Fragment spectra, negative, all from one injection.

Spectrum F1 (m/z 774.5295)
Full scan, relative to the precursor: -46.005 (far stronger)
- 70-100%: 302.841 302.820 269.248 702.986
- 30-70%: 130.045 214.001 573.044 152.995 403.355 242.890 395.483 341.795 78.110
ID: Ion formula probably C41H77NO10P-. Some main peaks are unassigned, so the spectrum may be mixed. RT = 12.1 min Energy setting: 30.

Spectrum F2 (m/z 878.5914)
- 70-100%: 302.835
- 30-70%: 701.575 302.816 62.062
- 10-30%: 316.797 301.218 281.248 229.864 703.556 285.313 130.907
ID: Ion formula probably C49H85NO10P-. Some main peaks are unassigned, so the spectrum may be mixed. RT = 12.1 min Energy setting: 30.

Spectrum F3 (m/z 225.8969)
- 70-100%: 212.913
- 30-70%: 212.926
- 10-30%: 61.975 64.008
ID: Likely inorganic or metal-containing ion. RT = 12.1 min Energy setting: 30.

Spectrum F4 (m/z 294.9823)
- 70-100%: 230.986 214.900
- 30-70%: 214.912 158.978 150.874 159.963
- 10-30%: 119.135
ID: Likely inorganic or metal-containing ion. RT = 12.2 min Energy setting: 30.

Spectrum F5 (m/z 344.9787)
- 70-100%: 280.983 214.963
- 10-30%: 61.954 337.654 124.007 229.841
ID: Likely inorganic or metal-containing ion. RT = 12.2 min Energy setting: 30.

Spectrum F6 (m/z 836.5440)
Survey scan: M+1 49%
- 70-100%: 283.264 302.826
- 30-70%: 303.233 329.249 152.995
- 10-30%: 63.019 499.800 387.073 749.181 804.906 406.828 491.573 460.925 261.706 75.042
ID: A weak lead: PS 40:5, C46H80NO10P, [M-H]-. RT = 12.1 min Energy setting: 30.

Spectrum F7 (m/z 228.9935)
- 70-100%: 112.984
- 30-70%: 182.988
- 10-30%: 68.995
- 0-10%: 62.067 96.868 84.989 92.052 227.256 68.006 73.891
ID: Ion formula probably C4H3F6O4-. A better scan would help confirm this. RT = 12.2 min Energy setting: 30.
Peak assignments: 112.984: C2F3O2- | 182.988: C3HF6O2- loss of CH2O2

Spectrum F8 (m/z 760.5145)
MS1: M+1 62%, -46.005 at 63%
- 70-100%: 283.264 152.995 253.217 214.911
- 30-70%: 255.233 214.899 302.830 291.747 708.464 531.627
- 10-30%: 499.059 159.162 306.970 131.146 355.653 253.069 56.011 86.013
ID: Ion formula probably C40H75NO10P-. RT = 12.1 min Energy setting: 30.

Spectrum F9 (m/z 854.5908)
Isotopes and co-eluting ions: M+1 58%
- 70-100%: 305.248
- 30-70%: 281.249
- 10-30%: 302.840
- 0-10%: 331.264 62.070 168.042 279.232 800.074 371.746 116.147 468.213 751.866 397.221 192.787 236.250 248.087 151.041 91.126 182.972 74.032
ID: Likely formula C46H84NO8P ([M+HCOO]-, ion C47H85NO10P-). Class: Glycerophospholipids. RT = 12.2 min Energy setting: 30.
Peak assignments: 168.042: C4H11NO4P- | 281.249: C18H33O2- | 305.248: C20H33O2- | 331.264: C22H35O2-

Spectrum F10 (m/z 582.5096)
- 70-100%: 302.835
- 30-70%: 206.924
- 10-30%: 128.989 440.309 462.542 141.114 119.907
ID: Likely inorganic or metal-containing ion. RT = 12.1 min Energy setting: 30.

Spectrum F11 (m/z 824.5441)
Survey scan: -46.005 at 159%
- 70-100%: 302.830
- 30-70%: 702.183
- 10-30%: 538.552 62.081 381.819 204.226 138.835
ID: Ion formula probably C45H79NO10P-. Some main peaks are unassigned, so the spectrum may be mixed. RT = 12.1 min Energy setting: 30.

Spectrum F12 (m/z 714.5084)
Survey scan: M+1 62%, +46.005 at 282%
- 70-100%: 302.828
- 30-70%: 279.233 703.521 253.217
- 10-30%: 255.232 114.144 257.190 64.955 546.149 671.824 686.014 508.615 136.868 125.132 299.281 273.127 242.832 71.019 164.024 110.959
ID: Ion formula C39H73NO8P-; adduct and structure open. A better scan would help confirm this. Some main peaks are unassigned, so the spectrum may be mixed. RT = 12.0 min Energy setting: 30.

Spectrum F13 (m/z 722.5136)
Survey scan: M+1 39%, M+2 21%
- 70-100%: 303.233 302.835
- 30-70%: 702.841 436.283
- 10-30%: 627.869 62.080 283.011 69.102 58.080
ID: Likely formula C41H74NO7P ([M-H]-, ion C41H73NO7P-). Some main peaks are unassigned, so the spectrum may be mixed. RT = 12.2 min Energy setting: 30.

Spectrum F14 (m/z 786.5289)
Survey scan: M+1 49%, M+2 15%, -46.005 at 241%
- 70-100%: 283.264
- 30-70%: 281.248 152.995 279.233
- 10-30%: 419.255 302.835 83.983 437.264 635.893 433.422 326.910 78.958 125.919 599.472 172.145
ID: Ion formula probably C42H77NO10P-. Class: Glycerophospholipids. A better scan would help confirm this. RT = 12.1 min Energy setting: 30.
Peak assignments: 152.995: C3H6O5P- | 279.233: C18H31O2- | 281.248: C18H33O2- | 283.264: C18H35O2-

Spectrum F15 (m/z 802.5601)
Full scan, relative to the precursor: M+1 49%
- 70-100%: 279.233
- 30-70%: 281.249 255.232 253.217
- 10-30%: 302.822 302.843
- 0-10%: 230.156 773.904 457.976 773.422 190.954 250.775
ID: Ion formula probably C43H81NO10P-. Class: Glycerophospholipids. RT = 12.2 min Energy setting: 30.
Peak assignments: 253.217: C16H29O2- | 255.232: C16H31O2- | 279.233: C18H31O2- | 281.249: C18H33O2-

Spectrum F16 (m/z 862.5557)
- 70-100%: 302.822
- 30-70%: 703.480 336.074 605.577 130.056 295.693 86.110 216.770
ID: Ion formula probably C46H82NNaO10P-. This ion alone may not settle the call. RT = 12.2 min Energy setting: 30.

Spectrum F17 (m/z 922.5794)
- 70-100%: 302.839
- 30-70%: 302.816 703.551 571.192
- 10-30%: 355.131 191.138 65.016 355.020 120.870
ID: Ion formula probably C48H86NNaO12P-. This ion alone may not settle the call. Some main peaks are unassigned, so the spectrum may be mixed. RT = 12.1 min Energy setting: 30.

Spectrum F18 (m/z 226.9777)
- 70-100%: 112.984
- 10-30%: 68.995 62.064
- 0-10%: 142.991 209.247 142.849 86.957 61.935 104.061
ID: Ion formula probably C4HF6O4-. RT = 12.1 min Energy setting: 30.

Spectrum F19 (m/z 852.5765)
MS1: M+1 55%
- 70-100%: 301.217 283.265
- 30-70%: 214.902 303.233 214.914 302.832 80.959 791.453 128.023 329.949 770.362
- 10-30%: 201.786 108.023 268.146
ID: Probably PC 38:5, C46H82NO8P, as [M+HCOO]-. Some main peaks are unassigned, so the spectrum may be mixed. RT = 12.2 min Energy setting: 30.

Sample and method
MS platform: Thermo Q Exactive HF-X Orbitrap
Sample metadata: run type: pooled QC; method: data-dependent MS2, negative mode; material: Hep3B Cells; chromatography: Reversed phase; Thermo Accucore C30 (150 x 2.1mm,2.6um)
Title: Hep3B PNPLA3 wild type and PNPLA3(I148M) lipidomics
